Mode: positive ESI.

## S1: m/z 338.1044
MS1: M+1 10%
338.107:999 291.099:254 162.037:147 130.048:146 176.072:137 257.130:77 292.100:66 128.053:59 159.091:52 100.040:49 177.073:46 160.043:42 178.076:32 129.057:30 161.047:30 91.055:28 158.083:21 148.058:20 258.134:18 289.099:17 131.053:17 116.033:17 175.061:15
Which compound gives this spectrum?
Fragments with one fitting formula: 100.040 C4H6NO2+, 91.055 C7H7+. Formula: undetermined. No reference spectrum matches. RT 7.8 min. Collision energy 30.

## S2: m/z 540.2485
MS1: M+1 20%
276.100:999[C13H14N3O4+] 277.085:945 219.150:871[C13H19N2O+] 101.072:618[C4H9N2O+] 213.088:585[C9H13N2O4+] 120.081:535[C8H10N+] 259.076:291 84.045:237[C4H6NO+] 247.145:235[C14H19N2O2+] 294.109:227[C13H16N3O5+] 166.052:213 212.102:211 72.082:189[C4H10N+] 195.076:145[C7H9N5O2+•] 228.135:125[C10H18N3O3+] 278.090:77 375.206:66 220.154:61 167.082:56[C8H11N2O2+] 70.066:46[C4H8N+] 214.092:45 425.266:44[C22H37N2O6+] 260.076:43 221.846:41 226.048:40 136.047:39 535.600:39 375.696:38
What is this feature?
C24H38N5O7S+; most likely C24H37N5O7S as [M+H]+. No structure assigned. Estimated probability 0.81. RT 7.9 min. Collision energy 30.
Possible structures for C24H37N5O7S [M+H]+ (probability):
  CC(C)C(NC(=O)C(N)Cc1ccccc1)C(=O)NC(CCC(N)=O)C(=O)NC(CCS(C)=O)C(=O)O (in silico): 0.19
  something else: 0.81

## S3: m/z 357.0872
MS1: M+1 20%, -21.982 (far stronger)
181.073:999 239.079:485[C12H12N2NaO2+] 198.053:403[C10H9NNaO2+] 357.085:355[C16H18N2NaO4S+ precursor] 182.024:207 70.066:171[C4H8N+] 313.099:166[C15H18N2NaO2S+ (CO2 lost)] 57.071:155[C4H9+] 71.086:105[C5H11+] 85.102:103[C6H13+] 213.138:102 88.076:79[C4H10NO+] 117.074:78[C6H13S+] 129.102:69[C6H13N2O+] 249.185:66 102.118:56 195.089:56 90.869:55 114.107:53
What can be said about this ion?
[M+Na]+ of C16H18N2O4S; a weak lead is Penicillin G, CC1(C)SC2C(NC(=O)Cc3ccccc3)C(=O)N2C1C(=O)O or something close to it. Estimated probability 0.67. RT 7.8 min. Collision energy 30.
Possible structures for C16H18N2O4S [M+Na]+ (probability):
  Penicillin G, CC1(C)SC2C(NC(=O)Cc3ccccc3)C(=O)N2C1C(=O)O: 0.67
  benzylpenillic acid, CC1(C)SC2C(C(=O)O)N=C(Cc3ccccc3)N2C1C(=O)O: 0.08
  CC1(C)SC(C2N=C(Cc3ccccc3)OC2=O)NC1C(=O)O: 0.05
  Cc1ccc(C(=O)NC2C(=O)N3C2SC(C)(C)C3C(=O)O)cc1: 0.05
  COC1(N=Cc2ccccc2)C(=O)N2C(C(=O)O)C(C)(C)SC21: 0.05
  something else: 0.10

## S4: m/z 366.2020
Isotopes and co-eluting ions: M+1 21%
173.128:999[C8H17N2O2+] 72.082:951[C4H10N+] 267.134:667 128.108:485[C7H14NO+] 166.087:456[C9H12NO2+] 201.122:404 74.061:375[C3H8NO+] 249.125:141[C13H17N2O3+] 155.119:135[C8H15N2O+] 120.081:118[C8H10N+] 138.091:63[C8H12NO+] 58.066:57[C3H8N+] 174.133:54 128.859:54 221.130:51[C12H17N2O2+] 277.116:50 108.948:48 111.092:46[C6H11N2+] 146.930:42 102.015:42
Which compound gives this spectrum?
[M+H]+ of C18H27N3O5; a weak lead is Val-Thr-Phe, CC(C)C(N)C(=O)NC(C(=O)NC(Cc1ccccc1)C(=O)O)C(C)O or something close to it. Estimated probability 0.57. RT 7.9 min. Collision energy 30.
Possible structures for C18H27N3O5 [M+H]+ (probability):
  Val-Thr-Phe, CC(C)C(N)C(=O)NC(C(=O)NC(Cc1ccccc1)C(=O)O)C(C)O: 0.57
  Thr-Val-Phe, CC(C)C(NC(=O)C(N)C(C)O)C(=O)NC(Cc1ccccc1)C(=O)O: 0.07
  something else: 0.36

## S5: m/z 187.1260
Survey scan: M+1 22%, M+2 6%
88.022:999[C3H6NS+ (C6H13N lost)] 187.127:969[C9H19N2S+ precursor] 83.086:184[C6H11+] 172.993:125 170.118:118 109.065:93 116.952:75 69.914:72 127.076:67 119.975:65 142.069:52[C7H12NS+ (C2H7N lost)] 141.091:48 105.048:46[C3H9N2S+ (C6H10 lost)] 89.941:45 144.997:44 152.107:43 125.097:41 117.959:40 81.071:35 90.948:35 169.085:32 123.080:32 113.060:31 153.090:30
What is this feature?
Tentative composition C9H19N2S+. This scan alone may not settle the call. Estimated probability 0.72. RT 7.9 min. Collision energy 30.
Possible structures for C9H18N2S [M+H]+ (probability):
  3-cyclohexyl-1,1-dimethylthiourea, CN(C)C(=S)NC1CCCCC1: 0.28
  something else: 0.72

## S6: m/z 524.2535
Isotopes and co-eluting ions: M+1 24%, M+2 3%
260.108:999 219.150:844[C13H19N2O+] 120.081:689[C8H10N+] 101.072:680[C4H9N2O+] 261.089:629[C8H15N5O3S+•] 72.082:264[C4H10N+] 150.059:187[C5H12NO2S+] 84.045:161[C4H6NO+] 247.146:150[C14H19N2O2+] 213.087:149[C9H13N2O4+] 167.082:133[C8H11N2O2+] 278.117:120 228.134:120[C10H18N3O3+] 243.080:94 152.057:90 215.084:86 129.102:37 211.108:35 262.093:33 86.097:32 83.061:31
Annotation?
Tentative composition C24H38N5O6S+. Estimated probability 0.89. RT 7.9 min. Collision energy 30.

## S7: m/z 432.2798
89.060:999[C4H9O2+] 133.087:691[C6H13O3+] 177.113:131[C8H17O4+] 87.045:47[C4H7O2+]
Which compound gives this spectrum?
Likely Nonaethylene glycol, OCCOCCOCCOCCOCCOCCOCCOCCOCCO (C18H38O10, [M+NH4]+). Estimated probability 0.87. RT 7.9 min. Collision energy 30.
Possible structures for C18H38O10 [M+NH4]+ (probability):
  Nonaethylene glycol, OCCOCCOCCOCCOCCOCCOCCOCCOCCO: 0.87
  something else: 0.13

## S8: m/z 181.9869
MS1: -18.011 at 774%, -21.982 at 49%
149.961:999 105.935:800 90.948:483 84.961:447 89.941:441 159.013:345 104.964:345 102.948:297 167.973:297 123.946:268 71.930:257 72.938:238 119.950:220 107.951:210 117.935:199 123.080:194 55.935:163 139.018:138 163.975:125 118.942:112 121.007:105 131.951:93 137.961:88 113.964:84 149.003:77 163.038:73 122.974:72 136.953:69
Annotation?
Likely inorganic or metal-containing ion. Estimated probability 0.80. RT 7.9 min. Collision energy 30.

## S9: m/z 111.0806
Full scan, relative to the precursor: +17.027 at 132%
111.081:999[C7H11O+ precursor] 69.939:199 93.071:189[C7H9+ (H2O lost)] 55.055:182[C4H7+ (C3H4O lost)] 83.086:170[C6H11+ (CO lost)] 91.055:89 69.035:66
What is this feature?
C7H11O+; most likely C7H10O as [M+H]+. No structure assigned. Estimated probability 0.84. RT 7.9 min. Collision energy 30.

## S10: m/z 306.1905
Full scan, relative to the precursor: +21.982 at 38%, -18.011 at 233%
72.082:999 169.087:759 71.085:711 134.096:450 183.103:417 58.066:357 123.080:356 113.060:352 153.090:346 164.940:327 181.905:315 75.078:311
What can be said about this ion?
Tentative composition C14H28NO6+. This scan alone may not settle the call. RT 7.9 min. Collision energy 30.

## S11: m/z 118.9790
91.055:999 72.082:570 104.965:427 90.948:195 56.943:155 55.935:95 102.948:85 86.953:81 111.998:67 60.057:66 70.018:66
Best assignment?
Likely inorganic or metal-containing ion. This scan alone may not settle the call. Estimated probability 0.78. RT 8.0 min. Collision energy 30.

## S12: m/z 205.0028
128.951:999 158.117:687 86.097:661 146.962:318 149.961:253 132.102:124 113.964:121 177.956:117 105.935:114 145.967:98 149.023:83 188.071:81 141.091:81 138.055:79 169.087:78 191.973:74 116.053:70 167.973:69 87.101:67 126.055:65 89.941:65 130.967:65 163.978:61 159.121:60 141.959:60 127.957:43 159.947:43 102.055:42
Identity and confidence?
Likely iron adduct ion: FeC5H11NO4+. Estimated probability 0.96. RT 7.8 min. Collision energy 30.

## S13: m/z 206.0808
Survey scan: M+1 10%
188.071:999[C11H10NO2+ (H2O lost)] 160.076:969[C10H10NO+ (CH2O2 lost)] 206.082:679[C11H12NO3+ precursor] 118.065:439[C8H8N+ (C3H4O3 lost)] 130.065:437[C9H8N+ indolylmethyl (quinolinium)] 146.061:427[C9H8NO+ (C2H4O2 lost)] 177.957:275 170.061:202[C11H8NO+ (2 H2O lost)] 116.053:163 191.973:142 69.979:126 128.950:115 159.945:88 144.080:86[C10H10N+ (CH2O3 lost)] 189.075:80 127.957:79 161.079:57 132.080:52 149.023:50[C8H5O3+ (C3H7N lost)] 163.978:49 141.959:47 146.961:42 113.964:35 171.064:34 58.066:32 57.071:31 105.935:31 129.953:30
What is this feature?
Likely Indolelactic acid, O=C(O)C(O)Cc1c[nH]c2ccccc12 (C11H11NO3, [M+H]+). Estimated probability 0.88. RT 7.9 min. Collision energy 30.
Possible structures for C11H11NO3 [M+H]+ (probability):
  Indolelactic acid, O=C(O)C(O)Cc1c[nH]c2ccccc12: 0.88
  something else: 0.12

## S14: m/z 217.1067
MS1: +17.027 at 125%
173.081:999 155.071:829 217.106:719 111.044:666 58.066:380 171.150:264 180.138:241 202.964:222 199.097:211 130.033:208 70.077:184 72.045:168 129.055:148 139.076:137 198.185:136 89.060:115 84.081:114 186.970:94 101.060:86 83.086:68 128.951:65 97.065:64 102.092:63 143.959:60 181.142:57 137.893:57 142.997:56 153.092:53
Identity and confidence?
Mass differences fit H2O to 199.097. Fragments with one fitting formula: 155.071 C8H11O3+, 153.092 C9H13O2+, 129.055 C6H9O3+, 111.044 C6H7O2+, 101.060 C5H9O2+, 97.065 C6H9O+, 89.060 C4H9O2+, 84.081 C5H10N+, 83.086 C6H11+, 72.045 C3H6NO+. Formula: undetermined. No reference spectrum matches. RT 7.9 min. Collision energy 30.

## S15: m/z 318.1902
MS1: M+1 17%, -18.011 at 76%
86.097:999[C5H12N+] 188.071:931 205.098:534 88.076:141[C4H10NO+] 58.066:117[C3H8N+] 169.087:115[C9H13O3+] 115.075:100[C6H11O2+] 223.095:85 265.104:84 155.069:81 101.060:79[C5H9O2+] 111.044:75[C6H7O2+] 97.065:74[C6H9O+] 113.060:65[C6H9O2+]
Annotation?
Tentative composition C15H28NO6+. This scan alone may not settle the call. Estimated probability 0.78. RT 7.8 min. Collision energy 30.

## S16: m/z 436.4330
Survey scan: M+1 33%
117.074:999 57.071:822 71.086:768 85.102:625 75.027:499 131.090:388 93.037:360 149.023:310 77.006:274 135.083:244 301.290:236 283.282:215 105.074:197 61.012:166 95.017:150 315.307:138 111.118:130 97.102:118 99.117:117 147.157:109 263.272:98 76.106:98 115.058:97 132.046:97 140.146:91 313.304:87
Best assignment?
Fragments with one fitting formula: 111.118 C8H15+, 99.117 C7H15+, 97.102 C7H13+, 85.102 C6H13+, 71.086 C5H11+. Formula: undetermined. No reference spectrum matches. RT 7.9 min. Collision energy 30.

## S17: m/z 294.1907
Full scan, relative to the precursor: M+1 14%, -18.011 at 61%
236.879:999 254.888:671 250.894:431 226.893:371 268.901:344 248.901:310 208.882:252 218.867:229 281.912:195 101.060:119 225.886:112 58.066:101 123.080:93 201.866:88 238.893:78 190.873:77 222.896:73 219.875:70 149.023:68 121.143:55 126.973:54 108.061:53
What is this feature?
Likely inorganic or metal-containing ion. Estimated probability 0.80. RT 7.9 min. Collision energy 30.

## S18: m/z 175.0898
88.022:999[C3H6NS+ (C4H9NO lost)] 130.033:888[C5H8NOS+ (C2H7N lost)] 175.090:139[C7H15N2OS+ precursor] 114.957:84 117.980:71 115.964:43 161.009:42 116.972:33
Which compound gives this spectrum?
C7H15N2OS+; most likely C7H14N2OS as [M+H]+. No structure assigned. Estimated probability 0.89. RT 7.9 min. Collision energy 30.
Possible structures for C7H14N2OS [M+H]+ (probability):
  N,N-dimethylmorpholine-4-carbothioamide, CN(C)C(=S)N1CCOCC1: 0.37
  something else: 0.63

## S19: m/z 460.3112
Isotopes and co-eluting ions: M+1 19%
89.060:999[C4H9O2+] 133.086:859[C6H13O3+] 103.039:222[C4H7O3+] 177.113:209[C8H17O4+] 87.045:67[C4H7O2+] 86.097:52 57.071:44[C4H9+] 88.076:39 327.250:36 359.989:35
Best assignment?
Tentative composition C20H46NO10+. Estimated probability 0.52. RT 7.9 min. Collision energy 30.
Possible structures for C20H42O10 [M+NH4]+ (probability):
  OCCOCCOCCOCCOCCCCOCCOCCOCCOCCO: 0.24
  something else: 0.76

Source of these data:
Organism: Homo sapiens
MS platform: Agilent 6545 QTOF
Extract: 80% methanol
Material: breast cancer cells
Genotype: control (empty vector)
Strain: MDA-MB-231
This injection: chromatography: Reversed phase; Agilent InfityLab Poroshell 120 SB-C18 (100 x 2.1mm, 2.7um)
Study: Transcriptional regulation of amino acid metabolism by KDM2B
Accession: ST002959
